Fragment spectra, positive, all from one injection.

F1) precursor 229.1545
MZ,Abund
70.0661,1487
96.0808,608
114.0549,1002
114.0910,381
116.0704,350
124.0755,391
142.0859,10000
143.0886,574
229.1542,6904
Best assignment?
Tentatively Tmap, CC(C(=O)N1CCCC1C(=O)[O-])[N+](C)(C)C (C11H21N2O3, [M]+). (p = 0.69). RT 0.4 min.
Chance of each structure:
- Tmap, CC(C(=O)N1CCCC1C(=O)[O-])[N+](C)(C)C as [M]+ 0.69
- C[N+](C)(C)CCC(=O)N1CCCC1C(=O)O as [M]+ (in silico) 0.03
- not listed 0.28
Peak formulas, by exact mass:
- 229.1542 precursor
- 142.0859 C7H12NO2+
- 114.0549 C5H8NO2+
- 96.0808 C6H10N+
- 70.0661 C4H8N+

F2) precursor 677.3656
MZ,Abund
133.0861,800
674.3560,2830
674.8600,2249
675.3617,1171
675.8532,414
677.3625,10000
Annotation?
Ion formula C36H49N6O7+; adduct and structure open. A better scan would help confirm this. RT 4.4 min.

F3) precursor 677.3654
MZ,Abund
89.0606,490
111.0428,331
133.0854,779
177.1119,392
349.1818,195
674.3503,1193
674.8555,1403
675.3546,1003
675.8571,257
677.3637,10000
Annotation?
Ion formula C36H49N6O7+; adduct and structure open. A better scan would help confirm this. RT 4.4 min.

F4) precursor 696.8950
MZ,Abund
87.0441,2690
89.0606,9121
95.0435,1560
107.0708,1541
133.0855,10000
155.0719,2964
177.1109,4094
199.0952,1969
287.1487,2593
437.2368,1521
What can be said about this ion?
No formula scored well. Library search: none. RT 4.5 min.

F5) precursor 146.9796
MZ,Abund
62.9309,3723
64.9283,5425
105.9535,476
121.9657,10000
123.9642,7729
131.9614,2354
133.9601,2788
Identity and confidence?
Likely inorganic or metal-containing ion. (p = 0.80). RT 9.7 min.

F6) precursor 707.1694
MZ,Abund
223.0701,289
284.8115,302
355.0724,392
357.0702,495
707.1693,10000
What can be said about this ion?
Likely siloxane background ion. A better scan would help confirm this. (p = 0.93). RT 10.1 min.

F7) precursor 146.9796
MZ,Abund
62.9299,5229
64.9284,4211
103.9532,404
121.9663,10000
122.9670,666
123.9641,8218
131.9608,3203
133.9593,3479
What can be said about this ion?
Likely inorganic or metal-containing ion. (p = 0.80). RT 10.3 min.

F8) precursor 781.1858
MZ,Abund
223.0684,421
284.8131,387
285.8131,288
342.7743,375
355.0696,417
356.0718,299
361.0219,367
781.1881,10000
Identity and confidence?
Likely siloxane background ion. A better scan would help confirm this. (p = 0.93). RT 10.5 min.

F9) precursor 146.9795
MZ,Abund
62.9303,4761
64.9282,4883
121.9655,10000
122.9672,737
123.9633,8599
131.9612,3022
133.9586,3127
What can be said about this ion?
Likely inorganic or metal-containing ion. (p = 0.80). RT 10.8 min.

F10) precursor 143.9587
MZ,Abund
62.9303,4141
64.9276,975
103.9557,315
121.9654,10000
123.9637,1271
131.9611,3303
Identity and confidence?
Likely inorganic or metal-containing ion. (p = 0.80). RT 10.9 min.

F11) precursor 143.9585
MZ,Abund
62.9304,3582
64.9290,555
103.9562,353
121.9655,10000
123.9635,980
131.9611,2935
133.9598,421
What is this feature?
Likely inorganic or metal-containing ion. (p = 0.80). RT 11.0 min.

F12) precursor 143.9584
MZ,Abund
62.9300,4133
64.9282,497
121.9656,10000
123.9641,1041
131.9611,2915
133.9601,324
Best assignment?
Likely inorganic or metal-containing ion. (p = 0.80). RT 11.0 min.

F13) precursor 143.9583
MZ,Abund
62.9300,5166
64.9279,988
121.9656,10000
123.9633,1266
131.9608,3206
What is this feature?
Likely inorganic or metal-containing ion. (p = 0.80). RT 11.1 min.

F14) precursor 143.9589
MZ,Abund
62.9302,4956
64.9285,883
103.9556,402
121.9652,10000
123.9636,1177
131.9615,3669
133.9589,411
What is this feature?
Likely inorganic or metal-containing ion. (p = 0.80). RT 11.2 min.

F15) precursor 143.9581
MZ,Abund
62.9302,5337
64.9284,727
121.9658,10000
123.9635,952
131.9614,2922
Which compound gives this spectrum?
Likely inorganic or metal-containing ion. (p = 0.80). RT 11.2 min.

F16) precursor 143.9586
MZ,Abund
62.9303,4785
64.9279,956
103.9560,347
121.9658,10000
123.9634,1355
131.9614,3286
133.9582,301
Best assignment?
Likely inorganic or metal-containing ion. (p = 0.80). RT 11.3 min.

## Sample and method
Source given for the study: food metagenome
Mass spectrometer: maXis
Study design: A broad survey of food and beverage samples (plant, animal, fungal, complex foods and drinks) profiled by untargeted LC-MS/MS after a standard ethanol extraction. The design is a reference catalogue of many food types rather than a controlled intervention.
Setting: solid material, frozen
Extract: ethanol-water (19:1)
Material: Ham_and_cheese_on_English_muffin
Method: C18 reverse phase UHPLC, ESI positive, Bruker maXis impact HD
Project: GFOP - Food - Beverage - Data set 1
